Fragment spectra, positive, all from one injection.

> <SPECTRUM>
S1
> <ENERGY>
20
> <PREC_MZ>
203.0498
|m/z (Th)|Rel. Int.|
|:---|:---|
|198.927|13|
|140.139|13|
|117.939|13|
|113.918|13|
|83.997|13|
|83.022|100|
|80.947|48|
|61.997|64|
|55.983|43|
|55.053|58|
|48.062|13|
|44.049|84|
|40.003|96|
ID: Small ions: 83.022 C3H3N2O+, 44.049 C2H6N+. No confident formula. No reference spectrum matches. Observed at 1.1 min.

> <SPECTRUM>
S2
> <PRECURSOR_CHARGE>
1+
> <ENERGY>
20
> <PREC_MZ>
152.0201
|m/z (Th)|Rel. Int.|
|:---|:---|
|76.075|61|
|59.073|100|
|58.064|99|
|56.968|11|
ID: Ion formula C4H7KN3O+; adduct and structure open. This ion alone may not settle the call. Some main peaks are unassigned, so the spectrum may be mixed. Observed at 1.1 min.

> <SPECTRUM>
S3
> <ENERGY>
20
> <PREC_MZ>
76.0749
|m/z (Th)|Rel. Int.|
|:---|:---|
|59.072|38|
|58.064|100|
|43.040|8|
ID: [M+H]+ of C3H9NO; a weak lead is Trimethylamine N-oxide, C[N+](C)(C)[O-] or something close to it. Observed at 1.1 min.
Ranked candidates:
- Trimethylamine N-oxide, C[N+](C)(C)[O-] as [M+H]+, p=0.48
- Hydroxytrimethylaminium, C[N+](C)(C)O as [M]+, p=0.04
- not listed, p=0.48
Fragment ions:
- 58.064: C3H8N+ (loss of H2O)

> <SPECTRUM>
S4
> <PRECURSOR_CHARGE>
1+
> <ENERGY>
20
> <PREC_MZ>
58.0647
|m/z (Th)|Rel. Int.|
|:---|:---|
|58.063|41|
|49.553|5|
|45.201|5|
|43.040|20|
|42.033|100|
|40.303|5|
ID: Ion formula probably C3H8N+. A better scan would help confirm this. Observed at 1.1 min.
Ranked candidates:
- Allylamine, C=CCN as [M+H]+, p=0.09
- 1-Amino-2-propanol, CC(O)CN as [M+H-H2O]+, p=0.06
- Propyleneimine, CC1CN1 as [M+H]+, p=0.06
- Azetidine, C1CNC1 as [M+H]+, p=0.04
- Cyclopropylamine, NC1CC1 as [M+H]+, p=0.03
- not listed, p=0.72
Fragment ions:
- 58.063: C3H8N+ precursor
- 42.033: C2H4N+ (loss of CH4)

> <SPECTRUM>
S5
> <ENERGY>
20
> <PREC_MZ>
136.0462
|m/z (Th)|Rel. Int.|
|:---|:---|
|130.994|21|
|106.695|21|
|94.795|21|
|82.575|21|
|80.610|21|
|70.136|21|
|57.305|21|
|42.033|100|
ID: Ion formula C4H7N3NaO+; adduct and structure open. This ion alone may not settle the call. Some main peaks are unassigned, so the spectrum may be mixed. Observed at 1.1 min.

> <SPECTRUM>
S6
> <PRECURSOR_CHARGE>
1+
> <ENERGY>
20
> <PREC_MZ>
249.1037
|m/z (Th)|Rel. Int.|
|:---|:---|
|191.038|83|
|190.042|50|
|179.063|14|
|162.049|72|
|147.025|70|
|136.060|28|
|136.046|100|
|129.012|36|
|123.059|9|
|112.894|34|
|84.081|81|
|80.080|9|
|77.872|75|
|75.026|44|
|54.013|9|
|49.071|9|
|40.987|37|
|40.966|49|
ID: Ion formula C8H14N6NaO2+; adduct and structure open. This ion alone may not settle the call. Some main peaks are unassigned, so the spectrum may be mixed. Observed at 1.1 min.

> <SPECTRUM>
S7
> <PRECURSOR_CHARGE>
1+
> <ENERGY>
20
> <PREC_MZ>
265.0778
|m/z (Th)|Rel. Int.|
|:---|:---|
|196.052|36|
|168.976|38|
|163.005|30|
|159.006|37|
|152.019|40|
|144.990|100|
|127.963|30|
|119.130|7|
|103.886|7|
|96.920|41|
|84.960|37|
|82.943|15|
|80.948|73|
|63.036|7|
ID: Ion formula probably C8H14KN6O2+. This ion alone may not settle the call. Observed at 1.1 min.

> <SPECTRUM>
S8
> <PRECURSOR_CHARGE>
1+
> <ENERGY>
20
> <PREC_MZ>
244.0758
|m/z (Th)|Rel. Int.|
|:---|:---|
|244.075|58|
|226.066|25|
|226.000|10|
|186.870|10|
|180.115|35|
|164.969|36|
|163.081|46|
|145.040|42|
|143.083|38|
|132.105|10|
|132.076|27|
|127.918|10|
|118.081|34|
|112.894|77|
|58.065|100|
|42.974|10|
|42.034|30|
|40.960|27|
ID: Losses from the precursor: H2O to 226.066. Small ions: 58.065 C3H8N+, 42.034 C2H4N+. No confident formula. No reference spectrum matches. Observed at 1.1 min.

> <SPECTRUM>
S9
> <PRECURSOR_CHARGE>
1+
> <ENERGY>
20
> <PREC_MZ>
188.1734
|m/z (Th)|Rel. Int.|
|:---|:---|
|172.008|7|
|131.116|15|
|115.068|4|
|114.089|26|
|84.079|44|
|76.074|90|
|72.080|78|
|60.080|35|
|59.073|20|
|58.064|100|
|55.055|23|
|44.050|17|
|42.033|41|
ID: Ion formula probably C9H22N3O+. Observed at 1.1 min.
Ranked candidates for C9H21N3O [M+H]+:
- NCCCCNCCCCNC=O (in silico), p=0.10
- N8-Acetylspermidine, CC(=O)NCCCCNCCCN, p=0.03
- not listed, p=0.87
Fragment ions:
- 131.116: C6H15N2O+ (loss of C3H7N)
- 114.089: C6H12NO+ (loss of C3H10N2)
- 84.079: C5H10N+ (loss of C4H12N2O)
- 76.074: C3H10NO+ (loss of C6H12N2)
- 72.080: C4H10N+ (loss of C5H12N2O)
- 60.080: C3H10N+ (loss of C6H12N2O)
- 58.064: C3H8N+ (loss of C6H14N2O)
- 55.055: C4H7+ (loss of C5H15N3O)
- 44.050: C2H6N+ (loss of C7H16N2O)
- 42.033: C2H4N+ (loss of C7H18N2O)

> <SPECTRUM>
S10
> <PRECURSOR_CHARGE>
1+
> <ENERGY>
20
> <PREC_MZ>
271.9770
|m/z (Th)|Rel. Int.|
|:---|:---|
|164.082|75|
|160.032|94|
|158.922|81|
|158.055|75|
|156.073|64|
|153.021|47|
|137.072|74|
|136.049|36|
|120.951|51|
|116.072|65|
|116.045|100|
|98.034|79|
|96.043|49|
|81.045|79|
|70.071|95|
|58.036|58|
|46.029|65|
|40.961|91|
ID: No confident formula. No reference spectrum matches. Observed at 1.2 min.

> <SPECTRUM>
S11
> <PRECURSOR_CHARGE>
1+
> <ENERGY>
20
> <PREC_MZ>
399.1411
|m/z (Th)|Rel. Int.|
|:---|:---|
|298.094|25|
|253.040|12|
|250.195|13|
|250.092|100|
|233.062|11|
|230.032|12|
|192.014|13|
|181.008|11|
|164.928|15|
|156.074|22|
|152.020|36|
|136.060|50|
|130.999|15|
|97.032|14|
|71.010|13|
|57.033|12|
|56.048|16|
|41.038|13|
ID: [M]+ of C15H23N6O5S; best candidate, uncertain: S-adenosyl-L-methionine, C[S+](CCC(N)C(=O)O)CC1OC(n2cnc3c(N)ncnc32)C(O)C1O. Observed at 1.2 min.
Ranked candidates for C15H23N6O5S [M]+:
- S-adenosyl-L-methionine, C[S+](CCC(N)C(=O)O)CC1OC(n2cnc3c(N)ncnc32)C(O)C1O, p=0.61
- not listed, p=0.39
Fragment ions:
- 250.092: C10H12N5O3+ (loss of C5H11NO2S)
- 230.032: C6H8N5O3S+ (loss of C9H15NO2)
- 57.033: C3H5O+
- 56.048: C3H6N+
- 41.038: C3H5+

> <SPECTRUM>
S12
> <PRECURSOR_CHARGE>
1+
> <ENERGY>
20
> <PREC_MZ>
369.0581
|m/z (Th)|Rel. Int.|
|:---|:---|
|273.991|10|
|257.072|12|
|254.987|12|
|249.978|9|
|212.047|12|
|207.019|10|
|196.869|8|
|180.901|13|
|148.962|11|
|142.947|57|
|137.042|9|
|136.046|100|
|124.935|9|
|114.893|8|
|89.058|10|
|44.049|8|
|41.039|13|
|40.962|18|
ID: Small ions: 89.058 C4H9O2+, 44.049 C2H6N+, 41.039 C3H5+. No confident formula. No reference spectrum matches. Observed at 1.2 min.

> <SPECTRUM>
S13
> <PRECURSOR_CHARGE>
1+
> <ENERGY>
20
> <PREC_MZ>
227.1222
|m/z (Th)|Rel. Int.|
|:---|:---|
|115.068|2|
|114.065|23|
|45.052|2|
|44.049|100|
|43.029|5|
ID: Ion formula probably C8H15N6O2+. Observed at 1.2 min.
Ranked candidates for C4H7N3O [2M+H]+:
- Creatinine, CN1CC(=O)NC1=N, p=0.30
- not listed, p=0.70
Fragment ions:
- 114.065: C4H8N3O+ (loss of C4H7N3O)
- 44.049: C2H6N+ (loss of C6H9N5O2)

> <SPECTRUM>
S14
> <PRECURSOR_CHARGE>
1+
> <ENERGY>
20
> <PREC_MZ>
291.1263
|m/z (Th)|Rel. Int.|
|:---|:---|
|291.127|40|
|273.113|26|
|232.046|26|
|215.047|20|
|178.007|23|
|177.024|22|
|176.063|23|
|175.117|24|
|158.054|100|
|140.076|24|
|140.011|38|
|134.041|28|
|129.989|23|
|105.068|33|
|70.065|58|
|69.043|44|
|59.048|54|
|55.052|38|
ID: [M+H]+ of C10H18N4O6; best candidate, uncertain: Argininosuccinic acid, N=C(NCCCC(N)C(=O)O)NC(CC(=O)O)C(=O)O. A better scan would help confirm this. Observed at 1.2 min.
Ranked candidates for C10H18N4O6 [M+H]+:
- Argininosuccinic acid, N=C(NCCCC(N)C(=O)O)NC(CC(=O)O)C(=O)O, p=0.57
- not listed, p=0.43
Fragment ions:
- 291.127: C10H19N4O6+ precursor
- 178.007: C3H4N3O6+ (loss of C7H15N)
- 175.117: C6H15N4O2+ (loss of C4H4O4)
- 158.054: C5H8N3O3+ (loss of C5H11NO3)
- 105.068: C8H9+ (loss of C2H10N4O6)
- 70.065: C4H8N+
- 69.043: C3H5N2+
- 59.048: C3H7O+
- 55.052: C4H7+

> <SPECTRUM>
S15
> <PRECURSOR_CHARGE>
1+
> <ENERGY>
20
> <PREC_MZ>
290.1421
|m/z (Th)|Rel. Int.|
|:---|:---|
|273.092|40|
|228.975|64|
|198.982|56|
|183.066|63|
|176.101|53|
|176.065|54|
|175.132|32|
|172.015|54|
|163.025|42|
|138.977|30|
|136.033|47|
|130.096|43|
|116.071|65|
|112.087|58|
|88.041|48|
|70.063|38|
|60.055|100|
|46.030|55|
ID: Small ions: 116.071 C5H10NO2+, 88.041 C3H6NO2+. No confident formula. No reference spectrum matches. Observed at 1.2 min.

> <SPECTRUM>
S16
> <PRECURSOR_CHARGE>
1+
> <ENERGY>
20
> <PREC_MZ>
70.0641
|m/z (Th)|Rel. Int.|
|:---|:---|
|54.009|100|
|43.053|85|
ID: Ion formula C4H8N+; adduct and structure open. A better scan would help confirm this. Some main peaks are unassigned, so the spectrum may be mixed. Observed at 1.2 min.

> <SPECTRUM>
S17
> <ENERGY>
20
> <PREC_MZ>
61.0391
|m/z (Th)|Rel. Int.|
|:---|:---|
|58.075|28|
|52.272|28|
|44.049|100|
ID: Ion formula CH5N2O+; adduct and structure open. A better scan would help confirm this. Some main peaks are unassigned, so the spectrum may be mixed. Observed at 1.2 min.

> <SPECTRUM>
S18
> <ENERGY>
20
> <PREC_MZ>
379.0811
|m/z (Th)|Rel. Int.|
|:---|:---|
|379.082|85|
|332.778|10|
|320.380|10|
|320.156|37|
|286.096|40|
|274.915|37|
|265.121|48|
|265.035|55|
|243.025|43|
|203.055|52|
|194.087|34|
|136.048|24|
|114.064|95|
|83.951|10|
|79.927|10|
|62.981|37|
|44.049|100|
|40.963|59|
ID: Small ions: 44.049 C2H6N+. No confident formula. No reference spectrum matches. Observed at 1.2 min.

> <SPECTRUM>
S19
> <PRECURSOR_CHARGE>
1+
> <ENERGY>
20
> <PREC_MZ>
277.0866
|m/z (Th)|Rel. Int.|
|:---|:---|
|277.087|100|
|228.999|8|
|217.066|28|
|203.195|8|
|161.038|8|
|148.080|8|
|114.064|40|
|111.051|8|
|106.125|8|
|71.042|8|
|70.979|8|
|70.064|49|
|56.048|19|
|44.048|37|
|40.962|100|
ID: Losses from the precursor: C2H4O2 to 217.066. Small ions: 70.064 C4H8N+, 56.048 C3H6N+, 44.048 C2H6N+. Often a marker: 70.064 (proline immonium); isomers are possible. No confident formula. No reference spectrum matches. Observed at 1.2 min.

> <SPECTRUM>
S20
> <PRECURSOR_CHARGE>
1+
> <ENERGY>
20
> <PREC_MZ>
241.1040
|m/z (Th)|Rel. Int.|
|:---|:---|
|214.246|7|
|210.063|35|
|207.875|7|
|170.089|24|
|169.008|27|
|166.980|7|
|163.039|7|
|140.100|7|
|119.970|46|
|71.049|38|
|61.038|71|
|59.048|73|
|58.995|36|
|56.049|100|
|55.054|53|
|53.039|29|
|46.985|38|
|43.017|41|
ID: C8H18KN4O2+; most likely C8H18N4O2 as [M+K]+. No structure assigned. Class: Carboxylic acids and derivatives. This ion alone may not settle the call. Observed at 1.2 min.
Fragment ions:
- 210.063: C7H13KN3O2+ (loss of CH5N)
- 71.049: C4H7O+ (loss of C4H11KN4O)
- 59.048: C3H7O+ (loss of C5H11KN4O)
- 56.049: C3H6N+ (loss of C5H12KN3O2)
- 55.054: C4H7+ (loss of C4H11KN4O2)
- 53.039: C4H5+ (loss of C4H13KN4O2)
- 43.017: C2H3O+ (loss of C6H15KN4O)

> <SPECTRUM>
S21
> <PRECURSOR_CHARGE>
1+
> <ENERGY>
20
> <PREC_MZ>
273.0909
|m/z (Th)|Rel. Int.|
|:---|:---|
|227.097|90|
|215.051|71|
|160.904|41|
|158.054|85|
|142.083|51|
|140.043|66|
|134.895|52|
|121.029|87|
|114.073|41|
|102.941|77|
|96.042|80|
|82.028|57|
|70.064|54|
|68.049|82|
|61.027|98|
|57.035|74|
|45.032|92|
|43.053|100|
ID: Small ions: 70.064 C4H8N+, 61.027 C2H5O2+, 45.032 C2H5O+, 43.053 C3H7+. Often a marker: 70.064 (proline immonium); isomers are possible. No confident formula. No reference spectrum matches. Observed at 1.2 min.

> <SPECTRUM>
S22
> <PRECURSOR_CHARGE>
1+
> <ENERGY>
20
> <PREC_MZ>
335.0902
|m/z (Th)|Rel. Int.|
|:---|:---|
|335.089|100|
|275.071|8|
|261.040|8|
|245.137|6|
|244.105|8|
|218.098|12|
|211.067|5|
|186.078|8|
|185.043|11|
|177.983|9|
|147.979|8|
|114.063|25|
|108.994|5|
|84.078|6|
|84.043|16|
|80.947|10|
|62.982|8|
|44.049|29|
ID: Losses from the precursor: C2H4O2 to 275.071. Small ions: 44.049 C2H6N+. No confident formula. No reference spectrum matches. Observed at 1.3 min.

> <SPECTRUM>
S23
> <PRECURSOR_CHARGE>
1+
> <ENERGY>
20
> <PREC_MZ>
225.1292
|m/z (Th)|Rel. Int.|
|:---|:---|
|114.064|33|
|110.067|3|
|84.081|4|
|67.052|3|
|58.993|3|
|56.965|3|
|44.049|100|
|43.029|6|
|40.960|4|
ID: C8H18N4NaO2+; most likely C8H18N4O2 as [M+Na]+. No structure assigned. This ion alone may not settle the call. Observed at 1.3 min.
Fragment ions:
- 44.049: C2H6N+ (loss of C6H12N3NaO2)

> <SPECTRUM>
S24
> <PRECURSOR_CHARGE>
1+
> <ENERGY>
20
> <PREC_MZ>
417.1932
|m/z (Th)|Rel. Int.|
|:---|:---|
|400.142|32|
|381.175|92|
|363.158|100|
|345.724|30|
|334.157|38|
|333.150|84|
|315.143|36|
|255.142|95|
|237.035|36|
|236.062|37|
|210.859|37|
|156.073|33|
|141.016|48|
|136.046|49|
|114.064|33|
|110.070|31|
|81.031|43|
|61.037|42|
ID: Losses from the precursor: 2 H2O to 381.175, C6H10O5 to 255.142. No confident formula. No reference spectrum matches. Observed at 1.3 min.

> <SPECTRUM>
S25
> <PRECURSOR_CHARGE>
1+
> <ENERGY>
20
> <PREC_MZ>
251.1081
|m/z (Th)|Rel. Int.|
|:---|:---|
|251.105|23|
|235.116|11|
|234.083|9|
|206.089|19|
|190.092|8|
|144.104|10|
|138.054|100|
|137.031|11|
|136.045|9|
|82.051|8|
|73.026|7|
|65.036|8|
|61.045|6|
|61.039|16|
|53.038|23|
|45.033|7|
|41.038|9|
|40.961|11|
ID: C9H16N4NaO3+; most likely C9H16N4O3 as [M+Na]+. No structure assigned. This ion alone may not settle the call. Observed at 1.3 min.
Fragment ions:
- 234.083: C9H13N3NaO3+ (loss of NH3)
- 206.089: C8H13N3NaO2+ (loss of CH3NO)
- 190.092: C8H13N3NaO+ (loss of CH3NO2)
- 138.054: C7H8NO2+ (loss of C2H8N3NaO)
- 137.031: C4H6N2NaO2+ (loss of C5H10N2O)
- 45.033: C2H5O+
- 41.038: C3H5+

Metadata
Sample origin: Homo sapiens
Mass spectrometer: Bruker TIMS tof MS
This injection: extract: FASP filtrate; material: urine; chromatography: Reversed phase; Bruker Intensity Solo 1.8 C18-2 (2.1 × 100 mm 1.8 μm 90 Å); sample source: Urine; factor: Metabolite peak Area
Title: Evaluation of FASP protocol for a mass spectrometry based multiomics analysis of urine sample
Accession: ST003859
